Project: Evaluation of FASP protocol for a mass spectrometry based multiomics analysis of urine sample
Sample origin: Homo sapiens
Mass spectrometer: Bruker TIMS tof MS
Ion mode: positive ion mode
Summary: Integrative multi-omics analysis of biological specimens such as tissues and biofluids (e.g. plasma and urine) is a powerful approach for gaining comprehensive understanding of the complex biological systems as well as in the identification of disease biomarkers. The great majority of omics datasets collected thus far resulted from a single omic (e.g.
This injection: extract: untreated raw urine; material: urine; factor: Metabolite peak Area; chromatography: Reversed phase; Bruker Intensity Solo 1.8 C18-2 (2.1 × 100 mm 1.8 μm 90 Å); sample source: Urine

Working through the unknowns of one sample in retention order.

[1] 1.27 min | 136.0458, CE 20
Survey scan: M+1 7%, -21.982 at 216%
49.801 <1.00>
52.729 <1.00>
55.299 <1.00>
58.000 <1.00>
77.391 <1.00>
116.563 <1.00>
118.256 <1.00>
Composition C4H7N3NaO+; not identified further. Another ion of the same compound would help confirm this. Much of the strong signal is not assigned to this ion.

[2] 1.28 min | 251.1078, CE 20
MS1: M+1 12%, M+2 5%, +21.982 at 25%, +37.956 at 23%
138.053 <1.00>
78.033 <0.22>
206.089 <0.15> C8H13N3NaO2+ (loss of CH3NO)
234.080 <0.14>
106.028 <0.10> C6H4NO+ (loss of C3H12N3NaO2)
129.053 <0.10>
139.051 <0.10> C6H7N2O2+ (loss of C3H9N2NaO)
251.104 <0.09>
109.970 <0.08>
84.081 <0.08> C5H10N+ (loss of C4H6N3NaO3)
C9H16N4NaO3+; most likely C9H16N4O3 as [M+Na]+. No structure assigned. Likely class: Carboxylic acids and derivatives. Another ion of the same compound would help confirm this.

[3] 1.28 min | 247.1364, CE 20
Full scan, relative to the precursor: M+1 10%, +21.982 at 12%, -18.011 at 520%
44.049 <1.00> C2H6N+
70.063 <0.47> C4H8N+ (loss of C5H11N3O4)
43.017 <0.44> C2H3O+
114.065 <0.42> C4H8N3O+ (loss of C5H11NO3)
44.056 <0.27>
247.139 <0.20> precursor
110.057 <0.15>
116.069 <0.14>
83.048 <0.14> C5H7O+ (loss of C4H12N4O3)
86.058 <0.13>
Best ion formula, uncertain: C9H19N4O4+. Another ion of the same compound would help confirm this.

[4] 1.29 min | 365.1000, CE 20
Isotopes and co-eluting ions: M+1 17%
365.101 <1.00> precursor
203.050 <0.24> C6H12NaO6+ (loss of C6H10O5)
185.041 <0.16> C6H10NaO5+ (loss of C6H12O6)
44.049 <0.06>
246.039 <0.04>
253.889 <0.04>
187.056 <0.04> C6H12NaO5+ (loss of C6H10O6)
61.040 <0.03>
228.930 <0.03>
155.042 <0.03>
Best ion formula, uncertain: C12H22NaO11+. A better scan would help confirm this.

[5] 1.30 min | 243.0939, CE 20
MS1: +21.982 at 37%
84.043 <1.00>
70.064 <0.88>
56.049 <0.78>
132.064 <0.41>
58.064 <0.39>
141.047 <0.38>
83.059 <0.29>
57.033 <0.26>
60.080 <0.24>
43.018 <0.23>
Low-mass fragments fit 132.064 C5H10NO3+, 70.064 C4H8N+, 60.080 C3H10N+, 58.064 C3H8N+, 57.033 C3H5O+, 56.049 C3H6N+, 43.018 C2H3O+. Tentative formulas, best first: C10H15N2O5+ (score 0.36, explains 83%). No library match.

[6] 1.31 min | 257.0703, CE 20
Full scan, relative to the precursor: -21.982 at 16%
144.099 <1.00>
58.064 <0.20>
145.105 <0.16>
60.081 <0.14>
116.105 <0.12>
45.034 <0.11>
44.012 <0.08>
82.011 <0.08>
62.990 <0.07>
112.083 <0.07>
Low-mass fragments fit 60.081 C3H10N+, 58.064 C3H8N+, 45.034 C2H5O+. No confident formula. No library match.

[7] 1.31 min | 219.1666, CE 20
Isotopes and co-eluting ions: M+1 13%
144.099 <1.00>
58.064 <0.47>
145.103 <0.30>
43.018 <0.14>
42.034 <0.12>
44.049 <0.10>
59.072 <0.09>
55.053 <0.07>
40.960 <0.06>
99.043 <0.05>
Best ion formula, uncertain: C10H23N2O3+. Much of the strong signal is not assigned to this ion.

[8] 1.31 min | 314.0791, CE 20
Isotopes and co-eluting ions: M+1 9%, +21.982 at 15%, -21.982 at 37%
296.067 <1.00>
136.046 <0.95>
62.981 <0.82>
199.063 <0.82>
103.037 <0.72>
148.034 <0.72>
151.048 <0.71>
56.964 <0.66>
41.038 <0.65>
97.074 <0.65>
Precursor loses H2O to 296.067. Low-mass fragments fit 103.037 C4H7O3+, 41.038 C3H5+. Tentative formulas, best first: C12H16N3O5S+ (score 0.24, explains 71%). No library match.
